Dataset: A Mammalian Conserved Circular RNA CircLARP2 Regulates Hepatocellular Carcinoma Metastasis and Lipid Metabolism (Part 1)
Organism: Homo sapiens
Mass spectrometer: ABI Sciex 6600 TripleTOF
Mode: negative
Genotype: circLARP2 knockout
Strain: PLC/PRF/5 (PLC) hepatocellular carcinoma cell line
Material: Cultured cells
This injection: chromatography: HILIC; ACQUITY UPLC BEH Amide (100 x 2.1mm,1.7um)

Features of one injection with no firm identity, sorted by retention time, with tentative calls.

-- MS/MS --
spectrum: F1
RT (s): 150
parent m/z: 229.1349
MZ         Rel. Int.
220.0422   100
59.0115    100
Tentative composition C14H17N2O-. May be an in-source fragment. Much of the strong signal is not assigned to this ion.

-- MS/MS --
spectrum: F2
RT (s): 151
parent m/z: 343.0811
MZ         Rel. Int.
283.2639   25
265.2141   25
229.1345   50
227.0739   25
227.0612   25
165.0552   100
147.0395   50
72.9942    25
Tentative composition C18H15O7-. Much of the strong signal is not assigned to this ion.

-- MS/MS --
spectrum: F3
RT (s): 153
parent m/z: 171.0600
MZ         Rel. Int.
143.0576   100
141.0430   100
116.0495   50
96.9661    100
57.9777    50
Tentative composition C7H11N2OS-. Another ion of the same compound would help confirm this. Much of the strong signal is not assigned to this ion.

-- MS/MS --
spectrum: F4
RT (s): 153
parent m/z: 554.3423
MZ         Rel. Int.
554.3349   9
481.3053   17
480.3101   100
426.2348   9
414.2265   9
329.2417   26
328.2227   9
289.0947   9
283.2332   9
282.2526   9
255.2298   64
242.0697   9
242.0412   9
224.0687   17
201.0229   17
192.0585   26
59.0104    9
Tentative composition C26H53NO9P-.
Annotated peaks: 224.0687: C7H15NO5P- | 242.0412: C6H13NO7P- | 255.2298: C16H31O2- | 328.2227: C14H35NO5P- | 414.2265: C17H37NO8P- | 480.3101: C23H47NO7P-

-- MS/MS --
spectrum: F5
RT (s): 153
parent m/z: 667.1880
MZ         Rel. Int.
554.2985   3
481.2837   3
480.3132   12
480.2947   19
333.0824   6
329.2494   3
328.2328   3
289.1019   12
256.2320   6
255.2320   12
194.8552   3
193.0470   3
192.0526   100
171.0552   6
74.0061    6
Composition C32H35N4O8S2-; not identified further. A better scan would help confirm this.
Annotated peaks: 74.0061: C2H4NS- | 192.0526: C7H14NOS2-
Structure candidates for C16H18N2O4S [2M-H]-, most likely first: Penicillin G, CC1(C)SC2C(NC(=O)Cc3ccccc3)C(=O)N2C1C(=O)O, p=0.30 | benzylpenillic acid, CC1(C)SC2C(C(=O)O)N=C(Cc3ccccc3)N2C1C(=O)O, p=0.03 | not listed, p=0.67

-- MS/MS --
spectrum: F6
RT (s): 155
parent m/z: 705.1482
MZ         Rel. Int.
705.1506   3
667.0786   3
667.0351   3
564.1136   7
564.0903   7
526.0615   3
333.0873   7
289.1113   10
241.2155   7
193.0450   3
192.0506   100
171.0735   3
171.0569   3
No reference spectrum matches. Formula candidates: C22H34N4O20P- 0.09. The spectrum may be mixed.

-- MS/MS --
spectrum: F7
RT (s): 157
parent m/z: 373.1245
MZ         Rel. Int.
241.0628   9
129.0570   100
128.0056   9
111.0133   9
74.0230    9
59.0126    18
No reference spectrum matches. Formula candidates: C19H21N2O4S- 0.11. By mass alone: 74.0230 C2H4NO2-, 59.0126 C2H3O2-.

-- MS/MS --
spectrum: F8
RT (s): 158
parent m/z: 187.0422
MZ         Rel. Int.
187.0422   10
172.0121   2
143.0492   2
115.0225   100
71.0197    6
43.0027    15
Tentative composition C8H11O3S-.
Annotated peaks: 115.0225: C5H7OS- | 187.0422: precursor

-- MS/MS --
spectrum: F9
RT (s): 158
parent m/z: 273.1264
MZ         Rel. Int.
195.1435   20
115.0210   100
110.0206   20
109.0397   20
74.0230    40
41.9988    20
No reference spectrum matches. Formula candidates: C12H21N2O3S- 0.18. By mass alone: 74.0230 C2H4NO2-.

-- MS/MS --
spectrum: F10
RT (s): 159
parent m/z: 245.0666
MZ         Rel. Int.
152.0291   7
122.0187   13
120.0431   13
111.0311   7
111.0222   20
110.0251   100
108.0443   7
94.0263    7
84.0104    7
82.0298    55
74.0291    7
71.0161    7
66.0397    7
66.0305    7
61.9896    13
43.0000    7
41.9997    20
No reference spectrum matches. Formula candidates: C11H9N4O3- 0.15. By mass alone: 110.0251 C5H4NO2-, 82.0298 C4H4NO-.

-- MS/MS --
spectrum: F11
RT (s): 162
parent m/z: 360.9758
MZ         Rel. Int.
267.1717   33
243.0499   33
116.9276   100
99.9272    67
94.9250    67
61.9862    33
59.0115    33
Likely inorganic or metal-containing ion.

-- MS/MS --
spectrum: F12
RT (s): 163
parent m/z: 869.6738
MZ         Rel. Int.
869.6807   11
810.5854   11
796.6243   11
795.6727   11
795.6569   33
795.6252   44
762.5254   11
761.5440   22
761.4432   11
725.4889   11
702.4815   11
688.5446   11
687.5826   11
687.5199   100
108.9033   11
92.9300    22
A weak lead: SM 42:3;O2, C47H91N2O6P, [M+CH3COO]-. The spectrum may be mixed.
Annotated peaks: 795.6252: C47H88O7P- | 795.6727: C47H92N2O5P- | 796.6243: C46H87NO7P- | 869.6807: precursor

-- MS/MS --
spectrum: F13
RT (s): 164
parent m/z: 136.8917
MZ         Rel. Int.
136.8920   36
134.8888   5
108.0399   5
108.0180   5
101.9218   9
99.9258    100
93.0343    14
Likely inorganic or metal-containing ion.

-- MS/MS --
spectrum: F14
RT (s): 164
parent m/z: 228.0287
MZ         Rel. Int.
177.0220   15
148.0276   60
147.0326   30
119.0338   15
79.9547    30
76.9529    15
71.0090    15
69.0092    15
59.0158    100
Tentative composition C7H7ClN5O2-. Another ion of the same compound would help confirm this. Much of the strong signal is not assigned to this ion.

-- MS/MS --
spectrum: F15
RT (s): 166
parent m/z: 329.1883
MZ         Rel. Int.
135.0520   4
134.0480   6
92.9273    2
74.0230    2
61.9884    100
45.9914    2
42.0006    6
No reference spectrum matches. Formula candidates: C19H25N2O3- 0.18. The spectrum may be mixed.
